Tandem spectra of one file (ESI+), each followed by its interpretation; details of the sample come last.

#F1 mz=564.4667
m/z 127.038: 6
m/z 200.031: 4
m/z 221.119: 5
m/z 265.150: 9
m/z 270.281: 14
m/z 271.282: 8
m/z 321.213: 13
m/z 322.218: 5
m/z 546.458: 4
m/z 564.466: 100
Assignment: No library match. Formula: undetermined. Losses from the precursor: H2O to 546.458. Elutes at 5.7 min.

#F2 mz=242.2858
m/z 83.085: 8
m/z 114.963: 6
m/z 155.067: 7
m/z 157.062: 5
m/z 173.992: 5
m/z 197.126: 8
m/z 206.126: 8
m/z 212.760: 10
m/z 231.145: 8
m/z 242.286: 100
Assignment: Best ion formula, uncertain: C16H36N+. This scan alone may not settle the call. Elutes at 5.8 min.

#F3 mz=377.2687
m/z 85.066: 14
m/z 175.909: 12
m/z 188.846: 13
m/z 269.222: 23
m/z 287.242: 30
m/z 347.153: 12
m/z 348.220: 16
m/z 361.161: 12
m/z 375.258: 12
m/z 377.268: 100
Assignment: Best ion formula, uncertain: C21H38NaO4+. This ion alone may not settle the call. Much of the strong signal is not assigned to this ion. Elutes at 5.9 min.

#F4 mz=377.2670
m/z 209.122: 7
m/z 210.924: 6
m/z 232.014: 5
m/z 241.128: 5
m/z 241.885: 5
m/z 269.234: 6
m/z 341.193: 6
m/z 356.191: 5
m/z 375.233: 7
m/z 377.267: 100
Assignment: Best ion formula, uncertain: C21H38NaO4+. This ion alone may not settle the call. Elutes at 5.8 min.

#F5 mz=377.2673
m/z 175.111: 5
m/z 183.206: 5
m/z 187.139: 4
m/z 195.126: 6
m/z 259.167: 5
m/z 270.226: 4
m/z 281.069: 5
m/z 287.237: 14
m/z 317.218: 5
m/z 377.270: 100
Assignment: Best ion formula, uncertain: C21H38NaO4+. Elutes at 5.8 min.

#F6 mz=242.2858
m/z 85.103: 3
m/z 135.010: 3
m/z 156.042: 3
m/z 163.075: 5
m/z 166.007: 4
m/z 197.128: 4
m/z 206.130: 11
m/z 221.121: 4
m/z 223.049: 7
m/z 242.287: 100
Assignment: Best ion formula, uncertain: C16H36N+. This scan alone may not settle the call. Elutes at 5.8 min.

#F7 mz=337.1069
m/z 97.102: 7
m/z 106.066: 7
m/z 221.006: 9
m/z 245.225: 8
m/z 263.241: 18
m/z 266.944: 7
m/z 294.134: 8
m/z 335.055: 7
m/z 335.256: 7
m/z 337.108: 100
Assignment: Best ion formula, uncertain: C18H18NaO5+. This scan alone may not settle the call. Elutes at 5.4 min.

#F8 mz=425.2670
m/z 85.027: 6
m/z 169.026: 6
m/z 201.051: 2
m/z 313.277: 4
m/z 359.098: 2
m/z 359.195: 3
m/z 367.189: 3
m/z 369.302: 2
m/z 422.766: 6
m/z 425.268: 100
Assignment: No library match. Formula: undetermined. Elutes at 5.7 min.

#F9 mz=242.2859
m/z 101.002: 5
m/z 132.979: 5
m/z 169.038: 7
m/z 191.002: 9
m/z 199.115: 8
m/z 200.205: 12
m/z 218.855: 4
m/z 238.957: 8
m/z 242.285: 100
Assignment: Best ion formula, uncertain: C16H36N+. Elutes at 5.2 min.

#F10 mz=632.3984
m/z 85.104: 7
m/z 111.121: 6
m/z 130.033: 14 = C5H8NOS+
m/z 216.035: 10 = C8H10NO4S+
m/z 400.322: 16
m/z 503.348: 18
m/z 504.365: 8 = C29H50N3O2S+ (C2H8O6 lost)
m/z 557.363: 19 = C29H53N2O6S+ (C2H5NO2 lost)
m/z 558.376: 5 = C28H52N3O8+ (C3H6S lost)
m/z 632.396: 100 = precursor
Assignment: C31H58N3O8S+; most likely C31H57N3O8S as [M+H]+. No structure assigned. This scan alone may not settle the call. Elutes at 5.9 min.
Chance of each structure for C31H57N3O8S [M+H]+: CCCCCCCCCCCCCCCCCCOC(=O)CCSCC(NC(=O)CCC(N)C(=O)O)C(=O)NCC(=O)O (in silico), p=0.18; other, p=0.82

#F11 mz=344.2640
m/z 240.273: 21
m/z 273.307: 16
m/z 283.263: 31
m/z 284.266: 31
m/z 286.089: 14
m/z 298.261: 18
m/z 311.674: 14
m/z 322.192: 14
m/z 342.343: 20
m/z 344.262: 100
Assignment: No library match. Formula: undetermined. Losses from the precursor: CH2O2 to 298.261. Elutes at 5.4 min.

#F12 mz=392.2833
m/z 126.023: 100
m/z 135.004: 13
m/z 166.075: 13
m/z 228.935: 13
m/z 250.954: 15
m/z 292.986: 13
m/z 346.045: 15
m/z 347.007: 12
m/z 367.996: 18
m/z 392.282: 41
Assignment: The ion is C20H42NO4S+. This scan alone may not settle the call. Elutes at 5.6 min.

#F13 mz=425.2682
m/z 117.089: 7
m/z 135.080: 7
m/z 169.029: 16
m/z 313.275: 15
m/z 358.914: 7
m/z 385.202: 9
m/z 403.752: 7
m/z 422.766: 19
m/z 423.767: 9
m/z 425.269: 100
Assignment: Best ion formula, uncertain: C20H42O7P+. Elutes at 5.7 min.

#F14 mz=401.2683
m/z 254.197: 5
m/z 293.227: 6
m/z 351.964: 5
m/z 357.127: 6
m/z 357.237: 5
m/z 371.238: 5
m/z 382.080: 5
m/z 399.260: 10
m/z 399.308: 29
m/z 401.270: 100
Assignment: Best ion formula, uncertain: C23H38NaO4+. This ion alone may not settle the call. Elutes at 5.7 min.

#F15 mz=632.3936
m/z 106.009: 11
m/z 196.043: 16 = C9H10NO2S+
m/z 216.031: 23
m/z 267.161: 12 = C15H23O4+
m/z 400.320: 29 = C21H42N3O4+
m/z 503.352: 41
m/z 504.352: 14
m/z 579.844: 13
m/z 630.745: 11
m/z 632.401: 100 = precursor
Assignment: C31H58N3O8S+; most likely C31H57N3O8S as [M+H]+. No structure assigned. This scan alone may not settle the call. Elutes at 6.0 min.
Chance of each structure for C31H57N3O8S [M+H]+: CCCCCCCCCCCCCCCCCCOC(=O)CCSCC(NC(=O)CCC(N)C(=O)O)C(=O)NCC(=O)O (in silico), p=0.16; other, p=0.84

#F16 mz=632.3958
m/z 130.034: 12 = C5H8NOS+
m/z 144.013: 3 = C5H6NO2S+
m/z 216.032: 5
m/z 400.327: 10 = C23H46NO2S+
m/z 401.330: 3
m/z 503.352: 20
m/z 504.358: 8
m/z 557.358: 7 = C30H53O7S+ (CH5N3O lost)
m/z 558.372: 3 = C29H54N2O6S+•
m/z 632.396: 100 = precursor
Assignment: C31H58N3O8S+; most likely C31H57N3O8S as [M+H]+. No structure assigned. Class: Carboxylic acids and derivatives. Elutes at 5.9 min.
Chance of each structure for C31H57N3O8S [M+H]+: CCCCCCCCCCCCCCCCCCOC(=O)CCSCC(NC(=O)CCC(N)C(=O)O)C(=O)NCC(=O)O (in silico), p=0.22; other, p=0.78

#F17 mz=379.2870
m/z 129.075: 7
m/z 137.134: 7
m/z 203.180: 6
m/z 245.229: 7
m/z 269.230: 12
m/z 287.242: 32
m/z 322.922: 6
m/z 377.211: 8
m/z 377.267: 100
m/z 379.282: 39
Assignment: Best ion formula, uncertain: C23H39O4+. This scan alone may not settle the call. Elutes at 5.8 min.

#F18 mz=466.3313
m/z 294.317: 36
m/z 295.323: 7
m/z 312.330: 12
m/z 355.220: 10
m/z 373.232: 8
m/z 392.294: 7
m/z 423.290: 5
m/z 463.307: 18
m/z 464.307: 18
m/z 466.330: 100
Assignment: The ion is C23H49NO6P+. Elutes at 5.2 min.

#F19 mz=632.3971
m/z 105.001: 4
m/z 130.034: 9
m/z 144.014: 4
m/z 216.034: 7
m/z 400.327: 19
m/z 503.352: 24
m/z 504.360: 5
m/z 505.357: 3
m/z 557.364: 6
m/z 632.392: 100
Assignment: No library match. Formula: undetermined. Elutes at 5.9 min.

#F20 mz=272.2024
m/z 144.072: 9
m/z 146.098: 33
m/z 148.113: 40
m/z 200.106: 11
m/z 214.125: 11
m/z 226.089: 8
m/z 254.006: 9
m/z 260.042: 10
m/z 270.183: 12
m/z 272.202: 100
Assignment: Best ion formula, uncertain: C18H26NO+. Elutes at 6.2 min.

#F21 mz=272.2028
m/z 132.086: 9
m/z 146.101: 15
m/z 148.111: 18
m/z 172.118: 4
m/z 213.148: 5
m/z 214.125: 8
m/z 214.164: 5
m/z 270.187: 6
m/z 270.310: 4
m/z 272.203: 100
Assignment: Best ion formula, uncertain: C18H26NO+. This scan alone may not settle the call. Elutes at 6.1 min.

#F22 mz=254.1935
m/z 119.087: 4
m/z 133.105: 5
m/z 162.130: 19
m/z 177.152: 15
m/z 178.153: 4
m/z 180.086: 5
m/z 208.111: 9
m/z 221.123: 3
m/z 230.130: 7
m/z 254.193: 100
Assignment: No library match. Formula: undetermined. Elutes at 6.2 min.

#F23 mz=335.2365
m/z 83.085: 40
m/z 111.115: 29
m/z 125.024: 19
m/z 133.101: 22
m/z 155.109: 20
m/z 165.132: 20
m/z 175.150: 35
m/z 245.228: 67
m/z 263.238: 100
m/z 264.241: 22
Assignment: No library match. Formula: undetermined. Low-mass fragments fit 155.109 C9H15O2+. Elutes at 5.2 min.

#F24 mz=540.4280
m/z 155.109: 4
m/z 169.088: 13 = C9H13O3+
m/z 184.074: 5 = C9H12O4+•
m/z 197.082: 8 = C10H13O4+
m/z 270.281: 40 = C17H36NO+
m/z 271.284: 15
m/z 297.177: 6
m/z 480.202: 5
m/z 537.396: 5
m/z 540.430: 100 = precursor
Assignment: Best ion formula, uncertain: C31H58NO6+. Elutes at 6.0 min.

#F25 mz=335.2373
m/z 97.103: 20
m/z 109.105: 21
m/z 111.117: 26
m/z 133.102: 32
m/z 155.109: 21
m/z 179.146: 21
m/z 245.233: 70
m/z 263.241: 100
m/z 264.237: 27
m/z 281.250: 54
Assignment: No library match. Formula: undetermined. Low-mass fragments fit 133.102 C10H13+. Elutes at 5.3 min.

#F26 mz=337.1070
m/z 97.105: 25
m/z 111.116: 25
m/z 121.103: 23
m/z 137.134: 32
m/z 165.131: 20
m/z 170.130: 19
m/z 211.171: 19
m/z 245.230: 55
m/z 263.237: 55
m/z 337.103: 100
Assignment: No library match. Formula: undetermined. Low-mass fragments fit 137.134 C10H17+. Elutes at 5.2 min.

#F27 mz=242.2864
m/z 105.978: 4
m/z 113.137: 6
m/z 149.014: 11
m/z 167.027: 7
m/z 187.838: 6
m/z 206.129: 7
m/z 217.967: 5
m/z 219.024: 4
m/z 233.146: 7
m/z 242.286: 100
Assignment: Best ion formula, uncertain: C16H36N+. This scan alone may not settle the call. Elutes at 5.8 min.

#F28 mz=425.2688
m/z 85.101: 12
m/z 95.087: 9 = C7H11+
m/z 111.119: 10
m/z 113.003: 19
m/z 169.027: 100 = C4H10O5P+
m/z 187.038: 22 = C4H12O6P+
m/z 313.276: 84 = C19H37O3+ (CH5O4P lost)
m/z 314.281: 17
m/z 371.203: 10
m/z 407.256: 61 = C20H40O6P+ (H2O lost)
Assignment: Tentatively CCCCCCCCCCCCCCCC(=O)OCC(O)COP(=O)(O)OC or a related isomer (C20H41O7P, [M+H]+). This scan alone may not settle the call. Elutes at 5.2 min.
Chance of each structure for C20H41O7P [M+H]+: CCCCCCCCCCCCCCCC(=O)OCC(O)COP(=O)(O)OC, p=0.65; other, p=0.35

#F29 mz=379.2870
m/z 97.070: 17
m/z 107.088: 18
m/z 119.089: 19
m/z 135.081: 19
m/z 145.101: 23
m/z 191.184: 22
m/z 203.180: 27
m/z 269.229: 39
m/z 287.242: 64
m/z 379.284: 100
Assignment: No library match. Formula: undetermined. Low-mass fragments fit 145.101 C11H13+. Elutes at 5.8 min.

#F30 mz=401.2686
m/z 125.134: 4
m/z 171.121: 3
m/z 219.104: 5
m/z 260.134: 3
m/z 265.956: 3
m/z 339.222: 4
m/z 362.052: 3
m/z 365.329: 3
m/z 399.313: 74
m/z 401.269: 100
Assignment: Best ion formula, uncertain: C23H38NaO4+. This ion alone may not settle the call. Elutes at 5.8 min.

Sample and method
Sample origin: Mus musculus
MS platform: Bruker impact HD (Q-TOF)
Preparation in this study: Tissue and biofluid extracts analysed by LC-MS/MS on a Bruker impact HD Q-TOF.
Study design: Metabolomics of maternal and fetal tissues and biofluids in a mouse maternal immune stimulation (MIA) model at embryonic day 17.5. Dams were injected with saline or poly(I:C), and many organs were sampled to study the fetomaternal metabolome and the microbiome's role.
Treatment: saline (vehicle control)
Time: embryonic day 17.5
Material: fetal brain
Data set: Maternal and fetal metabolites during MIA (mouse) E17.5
Tags: Microbiome, pregnancy, fetomaternal
